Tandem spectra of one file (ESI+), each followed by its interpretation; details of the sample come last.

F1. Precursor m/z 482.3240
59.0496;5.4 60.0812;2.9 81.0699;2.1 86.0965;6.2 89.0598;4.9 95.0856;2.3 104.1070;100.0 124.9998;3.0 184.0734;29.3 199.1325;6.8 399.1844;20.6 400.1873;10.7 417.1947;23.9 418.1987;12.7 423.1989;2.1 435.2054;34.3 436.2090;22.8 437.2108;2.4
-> Best ion formula, uncertain: C28H45NNaO4+. This ion alone may not settle the call. Confidence 0.66. RT 280 s.
Peak assignments: 59.0496 C3H7O+ | 86.0965 C5H12N+ | 104.1070 C5H14NO+ | 184.0734 C10H11NNaO+ | 199.1325 C11H19O3+

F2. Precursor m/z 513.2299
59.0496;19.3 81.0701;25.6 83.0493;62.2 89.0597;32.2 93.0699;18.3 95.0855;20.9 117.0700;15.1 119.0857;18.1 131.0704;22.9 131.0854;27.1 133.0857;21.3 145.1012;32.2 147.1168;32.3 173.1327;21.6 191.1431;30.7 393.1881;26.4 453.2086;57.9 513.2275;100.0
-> Ion C23H38NaO11+, likely [M+Na]+ of C23H38O11; structure open. This ion alone may not settle the call. Confidence 0.77. RT 281 s.
Peak assignments: 59.0496 C3H7O+ | 81.0701 C6H9+ | 83.0493 C5H7O+ | 89.0597 C4H9O2+ | 93.0699 C7H9+ | 95.0855 C7H11+ | 117.0700 C9H9+ | 119.0857 C9H11+ | 131.0704 C6H11O3+ | 131.0854 C10H11+ | 145.1012 C11H13+ | 147.1168 C11H15+ | 173.1327 C13H17+ | 191.1431 C13H19O+ | 393.1881 C19H30NaO7+ loss of C4H8O4 | 453.2086 C21H34NaO9+ loss of C2H4O2 | 513.2275 C23H38NaO11+ (precursor)

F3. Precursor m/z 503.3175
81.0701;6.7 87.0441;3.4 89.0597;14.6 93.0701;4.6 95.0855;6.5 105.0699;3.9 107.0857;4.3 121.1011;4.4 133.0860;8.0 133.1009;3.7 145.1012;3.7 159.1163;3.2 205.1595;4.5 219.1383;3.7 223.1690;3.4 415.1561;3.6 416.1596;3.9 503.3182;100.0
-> Small ions: 159.1163 C12H15+, 145.1012 C11H13+, 121.1011 C9H13+, 107.0857 C8H11+, 105.0699 C8H9+, 95.0855 C7H11+, 93.0701 C7H9+, 89.0597 C4H9O2+, 87.0441 C4H7O2+, 81.0701 C6H9+. Often a marker: 89.0597 (polyethylene glycol unit); isomers are possible. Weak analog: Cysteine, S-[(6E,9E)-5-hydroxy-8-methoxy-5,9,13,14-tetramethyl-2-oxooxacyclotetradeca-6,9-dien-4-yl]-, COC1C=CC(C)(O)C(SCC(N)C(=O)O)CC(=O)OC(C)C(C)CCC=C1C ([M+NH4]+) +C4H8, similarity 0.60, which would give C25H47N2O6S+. RT 281 s.

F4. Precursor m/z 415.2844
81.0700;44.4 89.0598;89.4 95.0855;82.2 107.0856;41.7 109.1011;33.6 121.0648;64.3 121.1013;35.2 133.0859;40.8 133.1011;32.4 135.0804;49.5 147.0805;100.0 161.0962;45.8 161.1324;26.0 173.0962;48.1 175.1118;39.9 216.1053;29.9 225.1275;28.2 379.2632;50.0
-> Neutral losses: 2 H2O to 379.2632. Small ions: 161.1324 C12H17+, 121.1013 C9H13+, 109.1011 C8H13+, 107.0856 C8H11+, 95.0855 C7H11+, 89.0598 C4H9O2+, 81.0700 C6H9+. Often a marker: 89.0598 (polyethylene glycol unit); isomers are possible. RT 282 s.

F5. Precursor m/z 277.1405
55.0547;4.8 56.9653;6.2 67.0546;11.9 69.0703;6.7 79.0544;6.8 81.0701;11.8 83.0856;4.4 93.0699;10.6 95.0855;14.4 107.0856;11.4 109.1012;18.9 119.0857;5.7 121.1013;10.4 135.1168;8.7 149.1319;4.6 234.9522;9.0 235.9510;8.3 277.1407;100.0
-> Small ions: 149.1319 C11H17+, 135.1168 C10H15+, 121.1013 C9H13+, 119.0857 C9H11+, 109.1012 C8H13+, 107.0856 C8H11+, 95.0855 C7H11+, 93.0699 C7H9+, 83.0856 C6H11+, 81.0701 C6H9+, 79.0544 C6H7+, 69.0703 C5H9+, 67.0546 C5H7+, 55.0547 C4H7+. RT 283 s.

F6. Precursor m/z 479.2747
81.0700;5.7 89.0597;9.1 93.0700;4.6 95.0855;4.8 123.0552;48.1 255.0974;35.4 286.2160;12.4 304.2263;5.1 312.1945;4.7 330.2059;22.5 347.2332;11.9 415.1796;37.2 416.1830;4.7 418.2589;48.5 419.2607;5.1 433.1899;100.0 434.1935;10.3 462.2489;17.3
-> Best ion formula, uncertain: C25H39N2O7+. Confidence 0.88. RT 283 s.
Peak assignments: 81.0700 C6H9+ | 93.0700 C7H9+ | 95.0855 C7H11+ | 123.0552 C6H7N2O+ | 255.0974 C11H15N2O5+ | 286.2160 C19H28NO+ loss of C6H11NO6 | 304.2263 C19H30NO2+ loss of C6H9NO5 | 312.1945 C20H26NO2+ loss of C5H13NO5 | 330.2059 C20H28NO3+ loss of C5H11NO4 | 347.2332 C20H31N2O3+ loss of C5H8O4 | 418.2589 C24H36NO5+ loss of CH3NO2 | 462.2489 C25H36NO7+ loss of NH3

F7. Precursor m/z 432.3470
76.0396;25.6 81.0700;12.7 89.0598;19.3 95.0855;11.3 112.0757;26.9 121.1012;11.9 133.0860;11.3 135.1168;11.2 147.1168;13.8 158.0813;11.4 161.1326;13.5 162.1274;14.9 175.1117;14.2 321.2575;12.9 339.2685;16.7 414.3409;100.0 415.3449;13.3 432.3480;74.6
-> Ion C27H46NO3+, likely [M+H]+ of C27H45NO3; structure open. Class: Steroids and steroid derivatives. Confidence 0.84. RT 284 s.
Structure candidates for C27H45NO3 [M+H]+, most likely first: CC(CCC(=O)NC1CC1)C1CCC2C3CC(O)C4CC(O)CCC4(C)C3CCC12C (in silico) (13%) | CC(CCC(=O)NC1CC1)C1CCC2C3C(O)CC4CC(O)CCC4(C)C3CCC12C (9%) | CCON(C)C(=O)CCC(C)C1CCC2C3CC=C4CC(O)CCC4(C)C3CCC12C (3%) | none of these (75%)
Peak assignments: 76.0396 C2H6NO2+ | 81.0700 C6H9+ | 95.0855 C7H11+ | 112.0757 C6H10NO+ | 121.1012 C9H13+ | 135.1168 C10H15+ | 147.1168 C11H15+ | 158.0813 C7H12NO3+ | 161.1326 C12H17+ | 162.1274 C11H16N+ | 175.1117 C12H15O+ | 321.2575 C24H33+ loss of C3H13NO3 | 339.2685 C24H35O+ loss of C3H11NO2 | 432.3480 C27H46NO3+ (precursor)

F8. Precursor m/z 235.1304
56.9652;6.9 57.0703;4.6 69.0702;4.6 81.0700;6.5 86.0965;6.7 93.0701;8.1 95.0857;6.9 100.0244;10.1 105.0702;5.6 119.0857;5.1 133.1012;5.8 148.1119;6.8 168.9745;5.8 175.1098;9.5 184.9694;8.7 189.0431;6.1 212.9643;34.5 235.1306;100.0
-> Neutral losses: C2H4O2 to 175.1098. Small ions: 95.0857 C7H11+, 93.0701 C7H9+, 86.0965 C5H12N+, 81.0700 C6H9+, 69.0702 C5H9+, 57.0703 C4H9+. Often a marker: 86.0965 (leucine or isoleucine immonium); isomers are possible. RT 285 s.

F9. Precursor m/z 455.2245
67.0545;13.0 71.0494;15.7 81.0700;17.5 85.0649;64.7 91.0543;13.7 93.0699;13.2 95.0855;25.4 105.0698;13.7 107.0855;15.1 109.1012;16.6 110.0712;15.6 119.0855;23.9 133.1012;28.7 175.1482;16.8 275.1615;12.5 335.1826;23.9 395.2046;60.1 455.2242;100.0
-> Ion C21H36NaO9+, likely [M+Na]+ of C21H36O9; structure open. Confidence 0.77. RT 285 s.
Peak assignments: 67.0545 C5H7+ | 71.0494 C4H7O+ | 81.0700 C6H9+ | 85.0649 C5H9O+ | 91.0543 C7H7+ | 93.0699 C7H9+ | 95.0855 C7H11+ | 105.0698 C8H9+ | 107.0855 C8H11+ | 109.1012 C8H13+ | 119.0855 C9H11+ | 175.1482 C13H19+ | 275.1615 C15H24NaO3+ loss of C6H12O6 | 335.1826 C17H28NaO5+ loss of C4H8O4 | 395.2046 C19H32NaO7+ loss of C2H4O2 | 455.2242 C21H36NaO9+ (precursor)

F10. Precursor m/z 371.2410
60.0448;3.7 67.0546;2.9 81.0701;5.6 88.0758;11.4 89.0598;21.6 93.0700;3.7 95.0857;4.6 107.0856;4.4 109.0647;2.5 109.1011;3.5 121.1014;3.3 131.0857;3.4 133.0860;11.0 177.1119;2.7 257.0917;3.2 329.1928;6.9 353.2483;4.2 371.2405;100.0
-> Best ion formula, uncertain: C20H35O6+. Possibly formed in the source. Confidence 0.79. RT 286 s.
Peak assignments: 67.0546 C5H7+ | 81.0701 C6H9+ | 89.0598 C4H9O2+ | 93.0700 C7H9+ | 95.0857 C7H11+ | 107.0856 C8H11+ | 109.0647 C7H9O+ | 109.1011 C8H13+ | 121.1014 C9H13+ | 131.0857 C10H11+ | 177.1119 C8H17O4+ loss of C12H18O2 | 371.2405 C20H35O6+ (precursor)

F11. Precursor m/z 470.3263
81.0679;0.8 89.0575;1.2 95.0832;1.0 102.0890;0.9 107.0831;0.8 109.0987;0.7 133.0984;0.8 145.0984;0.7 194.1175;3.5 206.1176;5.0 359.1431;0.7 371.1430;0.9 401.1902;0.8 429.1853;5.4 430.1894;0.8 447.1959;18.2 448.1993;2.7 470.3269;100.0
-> Ion formula C29H44NO4+; adduct and structure open. A better scan would help confirm this. RT 286 s.

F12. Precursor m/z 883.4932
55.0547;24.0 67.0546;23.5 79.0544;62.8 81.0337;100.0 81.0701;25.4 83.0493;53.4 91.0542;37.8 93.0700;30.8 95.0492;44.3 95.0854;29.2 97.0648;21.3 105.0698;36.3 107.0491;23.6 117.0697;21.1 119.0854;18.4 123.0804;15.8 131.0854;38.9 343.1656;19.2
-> Small ions: 131.0854 C10H11+, 119.0854 C9H11+, 117.0697 C9H9+, 105.0698 C8H9+, 95.0854 C7H11+, 93.0700 C7H9+, 91.0542 C7H7+, 83.0493 C5H7O+, 81.0701 C6H9+, 81.0337 C5H5O+, 79.0544 C6H7+, 67.0546 C5H7+, 55.0547 C4H7+. Often a marker: 91.0542 (benzyl or tropylium); isomers are possible. RT 287 s.

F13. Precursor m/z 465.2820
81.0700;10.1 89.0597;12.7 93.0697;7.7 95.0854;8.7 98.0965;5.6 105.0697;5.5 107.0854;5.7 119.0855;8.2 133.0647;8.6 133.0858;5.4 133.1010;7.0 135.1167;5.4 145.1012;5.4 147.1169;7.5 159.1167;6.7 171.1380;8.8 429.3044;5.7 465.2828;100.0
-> Best ion formula, uncertain: C24H42NaO7+. This ion alone may not settle the call. Confidence 0.79. RT 288 s.
Peak assignments: 81.0700 C6H9+ | 93.0697 C7H9+ | 95.0854 C7H11+ | 105.0697 C8H9+ | 107.0854 C8H11+ | 119.0855 C9H11+ | 133.0647 C9H9O+ | 135.1167 C10H15+ | 145.1012 C11H13+ | 147.1169 C11H15+ | 159.1167 C12H15+ | 171.1380 C10H19O2+ | 465.2828 C24H42NaO7+ (precursor)

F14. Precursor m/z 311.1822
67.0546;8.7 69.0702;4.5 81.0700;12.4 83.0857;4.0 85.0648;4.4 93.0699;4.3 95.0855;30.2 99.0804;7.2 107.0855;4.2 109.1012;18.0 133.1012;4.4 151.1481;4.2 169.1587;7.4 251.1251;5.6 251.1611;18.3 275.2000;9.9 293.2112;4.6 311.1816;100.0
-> Ion C15H28NaO5+, likely [M+Na]+ of C15H28O5; structure open. A better scan would help confirm this. Confidence 0.73. RT 289 s.
Peak assignments: 67.0546 C5H7+ | 69.0702 C5H9+ | 81.0700 C6H9+ | 83.0857 C6H11+ | 85.0648 C5H9O+ | 93.0699 C7H9+ | 95.0855 C7H11+ | 99.0804 C6H11O+ | 107.0855 C8H11+ | 109.1012 C8H13+ | 151.1481 C11H19+ loss of C4H9NaO5 | 169.1587 C11H21O+ loss of C4H7NaO4 | 251.1251 C12H20NaO4+ loss of C3H8O | 251.1611 C13H24NaO3+ loss of C2H4O2 | 311.1816 C15H28NaO5+ (precursor)

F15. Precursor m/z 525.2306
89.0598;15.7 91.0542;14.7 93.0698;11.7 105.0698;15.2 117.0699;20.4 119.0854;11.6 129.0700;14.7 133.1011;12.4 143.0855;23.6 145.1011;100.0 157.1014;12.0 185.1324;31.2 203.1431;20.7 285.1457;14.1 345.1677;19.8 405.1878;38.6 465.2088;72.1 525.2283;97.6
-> Ion C24H38NaO11+, likely [M+Na]+ of C24H38O11; structure open. Confidence 0.78. RT 289 s.
Peak assignments: 89.0598 C4H9O2+ | 91.0542 C7H7+ | 93.0698 C7H9+ | 105.0698 C8H9+ | 117.0699 C9H9+ | 119.0854 C9H11+ | 129.0700 C10H9+ | 143.0855 C11H11+ | 145.1011 C11H13+ | 157.1014 C12H13+ | 185.1324 C14H17+ | 203.1431 C14H19O+ | 285.1457 C16H22NaO3+ | 345.1677 C18H26NaO5+ loss of C6H12O6 | 405.1878 C20H30NaO7+ loss of C4H8O4 | 465.2088 C22H34NaO9+ loss of C2H4O2 | 525.2283 C24H38NaO11+ (precursor)

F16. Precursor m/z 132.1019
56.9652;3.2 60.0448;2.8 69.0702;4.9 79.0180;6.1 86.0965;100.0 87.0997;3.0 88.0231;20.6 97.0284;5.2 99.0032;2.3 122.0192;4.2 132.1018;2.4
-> [M+H]+ of C6H13NO2; a weak lead is Leucine, CC(C)CC(N)C(=O)O or something close to it. Class: Carboxylic acids and derivatives. Confidence 0.50. RT 290 s.
Structure candidates for C6H13NO2 [M+H]+, most likely first: Leucine, CC(C)CC(N)C(=O)O (50%) | Isoleucine, CCC(C)C(N)C(=O)O (8%) | Norleucine, CCCCC(N)C(=O)O (3%) | none of these (39%)
Peak assignments: 69.0702 C5H9+ loss of CH5NO2 | 86.0965 C5H12N+ loss of CH2O2 | 132.1018 C6H14NO2+ (precursor)

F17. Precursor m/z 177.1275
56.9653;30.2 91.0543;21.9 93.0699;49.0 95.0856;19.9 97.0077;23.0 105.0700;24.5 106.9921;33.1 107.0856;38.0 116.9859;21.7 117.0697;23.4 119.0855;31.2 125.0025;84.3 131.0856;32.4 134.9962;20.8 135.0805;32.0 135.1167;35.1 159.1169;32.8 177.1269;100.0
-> Ion formula C12H17O+; adduct and structure open. Confidence 1.00. RT 290 s.
Peak assignments: 91.0543 C7H7+ loss of C5H10O | 93.0699 C7H9+ loss of C5H8O | 95.0856 C7H11+ loss of C5H6O | 105.0700 C8H9+ loss of C4H8O | 107.0856 C8H11+ loss of C4H6O | 117.0697 C9H9+ loss of C3H8O | 119.0855 C9H11+ loss of C3H6O | 131.0856 C10H11+ loss of C2H6O | 135.0805 C9H11O+ loss of C3H6 | 135.1167 C10H15+ loss of C2H2O | 159.1169 C12H15+ loss of H2O | 177.1269 C12H17O+ (precursor)

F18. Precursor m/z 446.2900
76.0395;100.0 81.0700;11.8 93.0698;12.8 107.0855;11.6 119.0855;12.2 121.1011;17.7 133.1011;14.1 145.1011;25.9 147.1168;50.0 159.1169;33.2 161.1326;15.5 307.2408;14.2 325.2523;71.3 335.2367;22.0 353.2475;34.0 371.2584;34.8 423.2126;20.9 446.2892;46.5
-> Ion C26H40NO5+, likely [M+H]+ of C26H39NO5; structure open. Confidence 0.73. RT 290 s.
Peak assignments: 76.0395 C2H6NO2+ | 81.0700 C6H9+ | 93.0698 C7H9+ | 107.0855 C8H11+ | 119.0855 C9H11+ | 121.1011 C9H13+ | 145.1011 C11H13+ | 147.1168 C11H15+ | 159.1169 C12H15+ | 161.1326 C12H17+ | 307.2408 C23H31+ loss of C3H9NO5 | 325.2523 C23H33O+ loss of C3H7NO4 | 335.2367 C24H31O+ loss of C2H9NO4 | 353.2475 C24H33O2+ loss of C2H7NO3 | 371.2584 C24H35O3+ loss of C2H5NO2 | 446.2892 C26H40NO5+ (precursor)

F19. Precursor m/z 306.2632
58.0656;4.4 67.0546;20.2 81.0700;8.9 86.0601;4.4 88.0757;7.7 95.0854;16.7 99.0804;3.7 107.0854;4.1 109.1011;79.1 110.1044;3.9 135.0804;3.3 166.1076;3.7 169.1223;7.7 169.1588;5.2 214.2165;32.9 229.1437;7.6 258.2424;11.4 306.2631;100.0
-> Best ion formula, uncertain: C16H36NO4+. A better scan would help confirm this. Confidence 0.86. RT 290 s.
Structure candidates for C16H35NO4 [M+H]+, most likely first: 3-[decyl(2,3-dihydroxypropyl)amino]propane-1,2-diol, CCCCCCCCCCN(CC(O)CO)CC(O)CO (7%) | CCCCCCCCCC[N+]([O-])(CCO)CCOCCO (in silico) (5%) | none of these (88%)
Peak assignments: 58.0656 C3H8N+ | 67.0546 C5H7+ | 81.0700 C6H9+ | 86.0601 C4H8NO+ | 88.0757 C4H10NO+ | 95.0854 C7H11+ | 99.0804 C6H11O+ | 107.0854 C8H11+ loss of C8H25NO4 | 109.1011 C8H13+ loss of C8H23NO4 | 135.0804 C9H11O+ loss of C7H25NO3 | 166.1076 C6H16NO4+ loss of C10H20 | 214.2165 C13H28NO+ loss of C3H8O3 | 258.2424 C15H32NO2+ loss of CH4O2 | 306.2631 C16H36NO4+ (precursor)

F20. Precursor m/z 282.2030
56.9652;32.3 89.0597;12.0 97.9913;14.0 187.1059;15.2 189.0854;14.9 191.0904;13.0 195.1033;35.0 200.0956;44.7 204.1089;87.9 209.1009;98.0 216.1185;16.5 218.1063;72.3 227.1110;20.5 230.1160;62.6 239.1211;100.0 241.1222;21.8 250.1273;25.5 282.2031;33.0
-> Small ions: 89.0597 C4H9O2+. RT 290 s.

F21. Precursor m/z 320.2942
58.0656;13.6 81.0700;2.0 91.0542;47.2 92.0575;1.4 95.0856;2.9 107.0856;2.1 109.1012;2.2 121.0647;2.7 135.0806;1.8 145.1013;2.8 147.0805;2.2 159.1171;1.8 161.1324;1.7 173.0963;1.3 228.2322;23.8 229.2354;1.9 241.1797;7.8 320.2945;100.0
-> Ion C21H38NO+, likely [M]+ of C21H38NO; structure open. Confidence 0.90. RT 291 s.
Structure candidates for C21H38NO [M]+, most likely first: benzyl-(12-hydroxydodecyl)-dimethylazanium, C[N+](C)(CCCCCCCCCCCCO)Cc1ccccc1 (49%) | benzyl-(11-hydroxydodecyl)-dimethylazanium, CC(O)CCCCCCCCCC[N+](C)(C)Cc1ccccc1 (8%) | benzyl-(2-hydroxydodecyl)-dimethylazanium, CCCCCCCCCCC(O)C[N+](C)(C)Cc1ccccc1 (5%) | none of these (38%)
Peak assignments: 58.0656 C3H8N+ | 81.0700 C6H9+ | 91.0542 C7H7+ | 95.0856 C7H11+ | 107.0856 C8H11+ | 109.1012 C8H13+ | 121.0647 C8H9O+ loss of C13H29N | 145.1013 C11H13+ loss of C10H25NO | 147.0805 C10H11O+ loss of C11H27N | 228.2322 C14H30NO+ loss of C7H8 | 320.2945 C21H38NO+ (precursor)

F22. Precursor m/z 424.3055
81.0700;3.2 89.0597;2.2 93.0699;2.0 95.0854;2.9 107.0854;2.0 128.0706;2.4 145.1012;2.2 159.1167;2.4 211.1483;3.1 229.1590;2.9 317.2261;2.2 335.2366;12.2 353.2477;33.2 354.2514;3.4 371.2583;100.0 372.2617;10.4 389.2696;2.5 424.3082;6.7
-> [M+NH4]+ of C24H38O5; probably 3-Dehydrocholic acid, CC(CCC(=O)O)C1CCC2C3C(O)CC4CC(=O)CCC4(C)C3CC(O)C12C or a near isomer. Confidence 0.88. RT 294 s.
Structure candidates for C24H38O5 [M+NH4]+, most likely first: 3-Dehydrocholic acid, CC(CCC(=O)O)C1CCC2C3C(O)CC4CC(=O)CCC4(C)C3CC(O)C12C (31%) | none of these (69%)
Peak assignments: 335.2366 C24H31O+ loss of H11NO4 | 353.2477 C24H33O2+ loss of H9NO3 | 371.2583 C24H35O3+ loss of 2 H2O + NH3 | 424.3082 C24H42NO5+ (precursor)

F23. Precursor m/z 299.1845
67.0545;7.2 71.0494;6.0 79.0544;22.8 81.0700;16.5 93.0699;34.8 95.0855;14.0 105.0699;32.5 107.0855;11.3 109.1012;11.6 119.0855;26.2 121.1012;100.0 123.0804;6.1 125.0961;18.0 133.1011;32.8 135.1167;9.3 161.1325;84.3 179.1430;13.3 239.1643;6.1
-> Ion C16H27O5+, likely [M+H]+ of C16H26O5; structure open. Confidence 0.75. RT 294 s.
Peak assignments: 67.0545 C5H7+ | 71.0494 C4H7O+ | 79.0544 C6H7+ | 81.0700 C6H9+ | 93.0699 C7H9+ | 95.0855 C7H11+ | 105.0699 C8H9+ loss of C8H18O5 | 107.0855 C8H11+ loss of C8H16O5 | 109.1012 C8H13+ loss of C8H14O5 | 119.0855 C9H11+ loss of C7H16O5 | 121.1012 C9H13+ loss of C7H14O5 | 123.0804 C8H11O+ loss of C8H16O4 | 125.0961 C8H13O+ loss of C8H14O4 | 135.1167 C10H15+ loss of C6H12O5 | 161.1325 C12H17+ loss of C4H10O5 | 179.1430 C12H19O+ loss of C4H8O4 | 239.1643 C14H23O3+ loss of C2H4O2

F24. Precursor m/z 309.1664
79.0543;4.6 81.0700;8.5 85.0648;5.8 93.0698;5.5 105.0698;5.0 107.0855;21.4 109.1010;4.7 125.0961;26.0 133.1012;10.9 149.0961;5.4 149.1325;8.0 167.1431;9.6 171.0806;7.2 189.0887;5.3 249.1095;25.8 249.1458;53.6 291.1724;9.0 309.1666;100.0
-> Best ion formula, uncertain: C15H26NaO5+. A better scan would help confirm this. Confidence 0.66. RT 295 s.
Peak assignments: 79.0543 C6H7+ | 81.0700 C6H9+ | 85.0648 C5H9O+ | 93.0698 C7H9+ | 105.0698 C8H9+ | 107.0855 C8H11+ | 109.1010 C8H13+ | 125.0961 C8H13O+ loss of C7H13NaO4 | 149.0961 C10H13O+ loss of C5H13NaO4 | 149.1325 C11H17+ loss of C4H9NaO5 | 167.1431 C11H19O+ loss of C4H7NaO4 | 171.0806 C12H11O+ loss of C3H15NaO4 | 189.0887 C10H14NaO2+ loss of C5H12O3 | 249.1095 C12H18NaO4+ loss of C3H8O | 249.1458 C13H22NaO3+ loss of C2H4O2 | 309.1666 C15H26NaO5+ (precursor)

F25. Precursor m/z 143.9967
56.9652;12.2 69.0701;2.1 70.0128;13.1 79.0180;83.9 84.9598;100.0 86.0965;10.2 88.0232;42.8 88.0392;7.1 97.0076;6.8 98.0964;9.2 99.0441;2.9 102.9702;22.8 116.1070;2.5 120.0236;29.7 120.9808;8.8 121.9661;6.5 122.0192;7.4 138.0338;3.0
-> Small ions: 79.0180 C5H3O+. RT 295 s.

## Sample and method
Sample origin: Homo sapiens
Mass spectrometer: Q Exactive
Study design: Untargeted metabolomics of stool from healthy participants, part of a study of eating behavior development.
Material: stool
Extract: ethanol-water (9:1)
Method: C18 RP-UHPLC, Q Exactive, positive mode
Clinical group: healthy
Dataset: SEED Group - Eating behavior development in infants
Tags: Metabolomics
Accession: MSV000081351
